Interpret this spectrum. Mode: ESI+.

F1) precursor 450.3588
MZ 57.0741, I 4
MZ 59.0631, I 63
MZ 60.0637, I 5
MZ 60.0834, I 14
MZ 71.0877, I 6
MZ 85.1023, I 5, id C6H13+
MZ 88.1150, I 4
MZ 127.1470, I 4, id C9H19+
MZ 141.1642, I 7, id C10H21+
MZ 149.0222, I 19, id C8H5O3+
MZ 275.1655, I 6
MZ 289.1805, I 7
MZ 391.2792, I 8
MZ 433.3305, I 100, id C27H45O4+ (NH3 lost)
Call: Best ion formula, uncertain: C27H48NO4+. This ion alone may not settle the call. (p = 0.85). Elutes at 5.1 min.

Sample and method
Sample origin: Homo sapiens
Treatment: rest
Clinical group: healthy control
Material: plasma
Method: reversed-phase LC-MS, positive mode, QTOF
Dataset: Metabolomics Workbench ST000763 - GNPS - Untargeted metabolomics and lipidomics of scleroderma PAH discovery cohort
